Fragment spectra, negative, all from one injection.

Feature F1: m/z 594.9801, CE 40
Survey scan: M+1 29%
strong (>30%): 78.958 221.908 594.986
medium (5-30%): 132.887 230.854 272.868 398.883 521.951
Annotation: Reads as inorganic or metal-containing ion. (p = 0.65). Observed at 1.5 min.

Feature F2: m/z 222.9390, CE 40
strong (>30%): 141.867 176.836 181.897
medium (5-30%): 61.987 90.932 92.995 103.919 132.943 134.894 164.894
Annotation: Reads as inorganic or metal-containing ion. (p = 0.65) The spectrum may be mixed. Observed at 1.5 min.

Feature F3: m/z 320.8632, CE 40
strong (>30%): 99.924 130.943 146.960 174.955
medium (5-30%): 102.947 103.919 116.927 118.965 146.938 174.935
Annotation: Reads as inorganic or metal-containing ion. (p = 0.80) The spectrum may be mixed. Observed at 1.5 min.

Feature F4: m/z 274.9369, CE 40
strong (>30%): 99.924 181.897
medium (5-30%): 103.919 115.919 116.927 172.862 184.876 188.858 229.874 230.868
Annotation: Reads as inorganic or metal-containing ion. (p = 0.65) The spectrum may be mixed. Observed at 1.5 min.

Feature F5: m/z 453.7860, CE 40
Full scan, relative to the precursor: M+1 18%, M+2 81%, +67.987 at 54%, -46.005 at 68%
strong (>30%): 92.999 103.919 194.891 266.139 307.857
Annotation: Reads as inorganic or metal-containing ion. (p = 0.65). Observed at 1.5 min.

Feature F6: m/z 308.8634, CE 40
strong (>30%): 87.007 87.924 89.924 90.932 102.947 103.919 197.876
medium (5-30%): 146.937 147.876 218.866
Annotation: Reads as inorganic or metal-containing ion. (p = 0.65) The spectrum may be mixed. Observed at 1.6 min.

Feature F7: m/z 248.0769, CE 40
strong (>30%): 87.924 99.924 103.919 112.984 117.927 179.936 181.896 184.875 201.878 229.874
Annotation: Reads as inorganic or metal-containing ion. (p = 0.80) The spectrum may be mixed. Observed at 1.6 min.

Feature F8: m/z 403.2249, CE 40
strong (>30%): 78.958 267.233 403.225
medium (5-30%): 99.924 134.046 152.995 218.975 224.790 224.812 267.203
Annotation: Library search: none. Ranked ion formulas (unconfirmed): C20H36O6P- (37% of fragment height). The spectrum may be mixed. Observed at 1.6 min.

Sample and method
Species: Edwardsiella tarda
Acquired on: Agilent 6470A
Strain: ATCC 15947
Time: 5 h
Treatment: control (no arginine)
Medium: M9 minimal medium
Material: Bacterial cells
Sample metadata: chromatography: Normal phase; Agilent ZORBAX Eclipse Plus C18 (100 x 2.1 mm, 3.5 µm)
Data set: Impact of Exogenous Arginine Addition on the Bacterial Metabolome
